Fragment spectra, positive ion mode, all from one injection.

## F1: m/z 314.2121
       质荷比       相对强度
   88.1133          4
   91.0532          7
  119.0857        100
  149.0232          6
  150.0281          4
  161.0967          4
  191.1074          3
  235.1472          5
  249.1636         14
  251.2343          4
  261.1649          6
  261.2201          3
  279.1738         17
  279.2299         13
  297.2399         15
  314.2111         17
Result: Ion C20H28NO2+, likely [M+NH4]+ of C20H24O2; structure open. RT 1.3 min.
Fragment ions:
91.0532 C7H7+
119.0857 C9H11+
235.1472 C18H19+ loss of C2H9NO2
249.1636 C19H21+ loss of CH7NO2
261.1649 C20H21+ loss of 2 H2O + NH3
279.1738 C20H23O+ loss of H2O + NH3
314.2111 C20H28NO2+ (precursor)

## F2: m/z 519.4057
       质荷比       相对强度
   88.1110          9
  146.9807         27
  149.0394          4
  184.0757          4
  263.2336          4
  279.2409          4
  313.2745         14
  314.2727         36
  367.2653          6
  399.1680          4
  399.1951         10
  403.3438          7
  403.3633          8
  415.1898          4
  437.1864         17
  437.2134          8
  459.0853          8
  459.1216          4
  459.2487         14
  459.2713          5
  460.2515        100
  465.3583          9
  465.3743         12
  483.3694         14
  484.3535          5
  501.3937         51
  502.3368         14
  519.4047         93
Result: Best ion formula, uncertain: C32H55O5+. Another ion of the same compound would help confirm this. RT 1.4 min.

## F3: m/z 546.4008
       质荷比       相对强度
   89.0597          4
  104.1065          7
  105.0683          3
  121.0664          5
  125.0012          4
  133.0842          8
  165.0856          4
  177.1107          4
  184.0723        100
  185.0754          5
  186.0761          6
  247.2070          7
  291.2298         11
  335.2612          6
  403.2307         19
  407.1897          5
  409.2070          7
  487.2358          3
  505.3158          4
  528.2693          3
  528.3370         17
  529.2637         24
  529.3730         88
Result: Mass differences fit NH3 to 529.3730. By mass alone: 104.1065 C5H14NO+. RT 1.4 min.

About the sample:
Organism: Homo sapiens
Study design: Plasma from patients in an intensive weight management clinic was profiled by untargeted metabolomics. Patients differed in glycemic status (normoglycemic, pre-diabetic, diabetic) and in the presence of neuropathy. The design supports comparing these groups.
Material: plasma
Clinical group: Normoglycemic
Method: reversed-phase LC-MS QTOF positive mode
Neuropathy: Neuropathy
Title: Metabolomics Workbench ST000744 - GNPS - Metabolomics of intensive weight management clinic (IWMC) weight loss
